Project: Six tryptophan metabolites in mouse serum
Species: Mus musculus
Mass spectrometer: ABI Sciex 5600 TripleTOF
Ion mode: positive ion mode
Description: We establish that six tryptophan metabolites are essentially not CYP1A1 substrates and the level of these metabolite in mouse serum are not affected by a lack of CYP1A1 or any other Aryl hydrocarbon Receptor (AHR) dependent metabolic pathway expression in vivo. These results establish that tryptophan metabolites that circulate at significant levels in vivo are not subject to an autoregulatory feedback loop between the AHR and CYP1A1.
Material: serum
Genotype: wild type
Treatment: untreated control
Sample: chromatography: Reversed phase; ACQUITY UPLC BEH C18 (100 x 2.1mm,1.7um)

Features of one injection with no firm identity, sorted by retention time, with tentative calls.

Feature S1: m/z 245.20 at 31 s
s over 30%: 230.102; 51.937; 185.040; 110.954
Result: Likely inorganic or metal-containing ion. This scan alone may not settle the call.

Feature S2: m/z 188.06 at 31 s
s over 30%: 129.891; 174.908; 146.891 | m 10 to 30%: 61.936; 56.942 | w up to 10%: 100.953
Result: Likely inorganic or metal-containing ion. This scan alone may not settle the call.

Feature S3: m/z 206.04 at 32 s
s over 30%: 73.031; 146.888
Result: Likely inorganic or metal-containing ion. This scan alone may not settle the call.

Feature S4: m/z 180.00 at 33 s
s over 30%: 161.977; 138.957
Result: Likely inorganic or metal-containing ion. This scan alone may not settle the call.

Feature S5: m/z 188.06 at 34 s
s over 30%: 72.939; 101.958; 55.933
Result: Likely inorganic or metal-containing ion. This scan alone may not settle the call.

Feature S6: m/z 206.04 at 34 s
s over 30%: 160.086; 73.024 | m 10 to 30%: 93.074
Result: Likely inorganic or metal-containing ion. This scan alone may not settle the call.

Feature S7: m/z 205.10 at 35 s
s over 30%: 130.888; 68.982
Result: Likely inorganic or metal-containing ion. This scan alone may not settle the call.

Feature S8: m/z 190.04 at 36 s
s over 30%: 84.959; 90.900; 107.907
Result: Likely inorganic or metal-containing ion. This scan alone may not settle the call.

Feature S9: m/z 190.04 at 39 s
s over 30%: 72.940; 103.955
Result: Likely inorganic or metal-containing ion. This scan alone may not settle the call.

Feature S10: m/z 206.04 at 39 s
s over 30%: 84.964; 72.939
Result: Likely inorganic or metal-containing ion. This scan alone may not settle the call.

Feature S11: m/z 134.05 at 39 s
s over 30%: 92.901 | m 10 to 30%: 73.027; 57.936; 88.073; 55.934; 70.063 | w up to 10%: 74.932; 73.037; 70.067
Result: Likely inorganic or metal-containing ion. This scan alone may not settle the call.

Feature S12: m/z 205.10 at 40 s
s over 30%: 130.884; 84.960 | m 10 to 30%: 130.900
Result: Likely inorganic or metal-containing ion. This scan alone may not settle the call.

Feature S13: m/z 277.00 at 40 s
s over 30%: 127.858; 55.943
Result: Likely inorganic or metal-containing ion. This scan alone may not settle the call.

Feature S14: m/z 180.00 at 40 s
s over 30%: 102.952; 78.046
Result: Likely inorganic or metal-containing ion. This scan alone may not settle the call.

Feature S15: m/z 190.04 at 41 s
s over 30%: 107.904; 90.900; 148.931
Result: Likely inorganic or metal-containing ion. This scan alone may not settle the call.

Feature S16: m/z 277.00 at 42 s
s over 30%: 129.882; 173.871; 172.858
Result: Likely inorganic or metal-containing ion. This scan alone may not settle the call.

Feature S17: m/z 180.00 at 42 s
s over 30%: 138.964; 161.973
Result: Likely inorganic or metal-containing ion. This scan alone may not settle the call.

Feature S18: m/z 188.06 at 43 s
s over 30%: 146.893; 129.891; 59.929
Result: Likely inorganic or metal-containing ion. This scan alone may not settle the call.

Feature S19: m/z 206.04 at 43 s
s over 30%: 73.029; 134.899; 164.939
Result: Likely inorganic or metal-containing ion. This scan alone may not settle the call.
